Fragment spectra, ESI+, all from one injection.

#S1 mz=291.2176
81.071:45[C6H9+] 83.086:14[C6H11+] 95.086:15[C7H11+] 97.065:16[C6H9O+] 99.045:12[C5H7O2+] 99.081:47[C6H11O+] 107.086:17[C8H11+] 115.076:44[C6H11O2+] 117.091:14[C6H13O2+] 131.049:13 133.028:13 145.101:15[C11H13+] 149.023:100 152.143:14 157.122:68[C9H17O2+] 231.102:44 251.047:31 251.106:20
-> C15H31O5+; most likely C15H30O5 as [M+H]+. No structure assigned. This scan alone may not settle the call. Eluted at 3.8 min.

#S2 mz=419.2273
83.086:61[C6H11+] 89.060:19[C4H9O2+] 97.102:35[C7H13+] 111.081:32[C7H11O+] 125.096:56[C8H13O+] 157.086:20[C8H13O3+] 173.081:13[C8H13O4+] 175.096:56[C8H15O4+] 189.112:55[C9H17O4+] 213.112:84[C11H17O4+] 214.115:13 227.128:100[C12H19O4+] 228.131:15 231.122:37[C11H19O5+] 245.138:39[C12H21O5+] 383.206:25[C20H31O7+] 401.217:72[C20H33O8+] 402.220:21
-> Best ion formula, uncertain: C20H35O9+. Eluted at 3.8 min.

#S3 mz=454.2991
89.060:12[C4H9O2+] 101.060:7[C5H9O2+] 103.076:16[C5H11O2+] 115.076:13[C6H11O2+] 117.091:9[C6H13O2+] 131.070:100[C6H11O3+] 132.074:7 133.086:4 152.143:41[C10H18N+] 153.147:5 187.096:6[C9H15O4+] 189.112:6[C9H17O4+]
-> Best ion formula, uncertain: C21H44NO9+. Eluted at 3.8 min.

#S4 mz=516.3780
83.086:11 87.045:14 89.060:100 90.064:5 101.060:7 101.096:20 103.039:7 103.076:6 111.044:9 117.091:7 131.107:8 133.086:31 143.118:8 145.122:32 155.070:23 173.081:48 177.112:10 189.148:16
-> By mass alone: 111.044 C6H7O2+, 103.076 C5H11O2+, 103.039 C4H7O3+, 101.096 C6H13O+, 101.060 C5H9O2+, 89.060 C4H9O2+, 87.045 C4H7O2+, 83.086 C6H11+. Possible markers: 89.060 (polyethylene glycol unit). Eluted at 3.8 min.

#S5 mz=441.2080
81.071:3[C6H9+] 83.086:3[C6H11+] 87.045:4[C4H7O2+] 89.060:15[C4H9O2+] 93.070:2[C7H9+] 95.086:2[C7H11+] 97.101:2[C7H13+] 99.044:2[C5H7O2+] 101.060:2[C5H9O2+] 107.086:2[C8H11+] 109.102:2[C8H13+] 115.076:3[C6H11O2+] 117.091:4[C6H13O2+] 125.096:3[C8H13O+] 133.086:7 143.108:6 177.112:2 441.209:100[C20H34NaO9+ precursor]
-> Best ion formula, uncertain: C20H34NaO9+. Eluted at 3.8 min.

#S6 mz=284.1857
81.071:42[C6H9+] 83.086:24[C6H11+] 90.055:24 93.070:22[C7H9+] 95.086:39[C7H11+] 105.034:30[C7H5O+] 107.086:24[C8H11+] 109.065:28[C7H9O+] 109.101:24[C8H13+] 119.086:25[C9H11+] 121.101:24[C9H13+] 123.081:24[C8H11O+] 123.117:23[C9H15+] 137.132:26[C10H17+] 143.118:41 163.075:100 207.138:24[C13H19O2+] 253.086:51
-> The ion is C15H26NO4+. Eluted at 3.8 min.

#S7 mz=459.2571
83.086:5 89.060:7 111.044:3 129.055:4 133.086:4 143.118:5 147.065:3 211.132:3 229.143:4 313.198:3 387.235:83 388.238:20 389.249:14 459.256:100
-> By mass alone: 89.060 C4H9O2+, 83.086 C6H11+. Eluted at 3.8 min.

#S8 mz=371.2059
81.070:16[C6H9+] 83.086:10[C6H11+] 89.060:13[C4H9O2+] 93.070:6[C7H9+] 95.086:12[C7H11+] 97.102:6[C7H13+] 99.045:8[C5H7O2+] 101.060:5[C5H9O2+] 107.086:8[C8H11+] 109.102:6[C8H13+] 111.081:6[C7H11O+] 125.096:11[C8H13O+] 133.086:5 151.098:7 189.115:5 253.155:6 267.170:6 371.205:100[C19H31O7+ precursor]
-> Best ion formula, uncertain: C19H31O7+. This ion alone may not settle the call. Eluted at 3.8 min.

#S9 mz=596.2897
83.050:5[C5H7O+] 87.045:8[C4H7O2+] 89.060:25[C4H9O2+] 111.044:13[C6H7O2+] 133.086:14 143.118:6 155.070:72[C8H11O3+] 156.074:6 173.081:66[C8H13O4+] 174.084:7 199.096:5[C10H15O4+] 217.107:100[C10H17O5+] 218.110:12 345.154:23[C16H25O8+] 389.180:24[C18H29O9+] 390.184:6 517.227:7[C24H37O12+] 561.254:11[C26H41O13+]
-> C26H46NO14+; most likely C26H42O14 as [M+NH4]+. No structure assigned. Likely class: Carboxylic acids and derivatives. Eluted at 3.8 min.
Chance of each structure for C26H42O14 [M+NH4]+: O=C(O)CCCCC(=O)OCCOCCOC(=O)CCCCC(=O)OCCOCCOC(=O)CCCCC(=O)O (in silico), p=19%; something else, p=81%

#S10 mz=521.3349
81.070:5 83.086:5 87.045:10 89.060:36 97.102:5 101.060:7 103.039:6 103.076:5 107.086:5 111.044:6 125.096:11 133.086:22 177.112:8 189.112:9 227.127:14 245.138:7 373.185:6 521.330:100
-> By mass alone: 111.044 C6H7O2+, 107.086 C8H11+, 103.076 C5H11O2+, 103.039 C4H7O3+, 101.060 C5H9O2+, 97.102 C7H13+, 89.060 C4H9O2+, 87.045 C4H7O2+, 83.086 C6H11+, 81.070 C6H9+. Possible markers: 89.060 (polyethylene glycol unit). Tentative formulas, best first: C25H50N2O7P+, score 0.33. Eluted at 3.8 min.

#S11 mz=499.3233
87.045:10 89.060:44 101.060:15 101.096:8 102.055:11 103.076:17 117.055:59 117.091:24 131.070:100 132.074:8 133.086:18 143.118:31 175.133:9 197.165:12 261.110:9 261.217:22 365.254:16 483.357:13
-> By mass alone: 117.055 C5H9O3+, 103.076 C5H11O2+, 102.055 C4H8NO2+, 101.096 C6H13O+, 101.060 C5H9O2+, 89.060 C4H9O2+, 87.045 C4H7O2+. Possible markers: 89.060 (polyethylene glycol unit). Eluted at 3.8 min.

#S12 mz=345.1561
81.070:8[C6H9+] 83.050:12[C5H7O+] 83.086:9[C6H11+] 93.070:6[C7H9+] 95.086:8[C7H11+] 101.060:8[C5H9O2+] 107.086:6[C8H11+] 111.044:25[C6H7O2+] 127.075:7[C7H11O2+] 129.055:9[C6H9O3+] 137.060:8[C8H9O2+] 155.070:100[C8H11O3+] 156.074:10 173.081:71[C8H13O4+] 174.084:7 217.107:37[C10H17O5+] 313.107:7 345.155:63[C16H25O8+ precursor]
-> Best ion formula, uncertain: C16H25O8+. Eluted at 3.8 min.

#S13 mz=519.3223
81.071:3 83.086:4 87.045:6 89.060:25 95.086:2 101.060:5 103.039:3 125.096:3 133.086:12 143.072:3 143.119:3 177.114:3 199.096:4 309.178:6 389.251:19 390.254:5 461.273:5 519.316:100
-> By mass alone: 103.039 C4H7O3+, 101.060 C5H9O2+, 95.086 C7H11+, 89.060 C4H9O2+, 87.045 C4H7O2+, 83.086 C6H11+, 81.071 C6H9+. Possible markers: 89.060 (polyethylene glycol unit). Eluted at 3.8 min.

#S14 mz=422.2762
79.055:14[C6H7+] 81.070:17[C6H9+] 83.086:36[C6H11+] 89.060:22[C4H9O2+] 97.102:68[C7H13+] 107.086:26[C8H11+] 125.096:93[C8H13O+] 143.108:16 171.102:14[C9H15O3+] 189.112:93[C9H17O4+] 217.143:83[C11H21O4+] 218.147:12 227.127:42[C12H19O4+] 245.138:77[C12H21O5+] 246.141:13 369.227:29[C20H33O6+] 387.238:100[C20H35O7+] 388.242:27
-> Best ion formula, uncertain: C20H40NO8+. Eluted at 3.8 min.

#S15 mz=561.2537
83.050:10[C5H7O+] 83.086:7[C6H11+] 87.045:12[C4H7O2+] 89.060:45[C4H9O2+] 101.060:7[C5H9O2+] 103.039:7[C4H7O3+] 111.044:21[C6H7O2+] 127.075:7[C7H11O2+] 129.055:7[C6H9O3+] 133.086:22 155.070:100[C8H11O3+] 156.074:10 173.081:54[C8H13O4+] 177.112:8 199.096:5[C10H15O4+] 217.107:72[C10H17O5+] 218.110:9 561.250:9[C26H41O13+ precursor]
-> Best ion formula, uncertain: C26H41O13+. This ion alone may not settle the call. Eluted at 3.8 min.

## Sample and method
Listed for the study as a whole: Homo sapiens, environmental samples
Mass spectrometer: Orbitrap (Q-Exactive)
Preparation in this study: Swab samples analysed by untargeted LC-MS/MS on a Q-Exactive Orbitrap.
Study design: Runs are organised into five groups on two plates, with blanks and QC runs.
Material: swab
Repository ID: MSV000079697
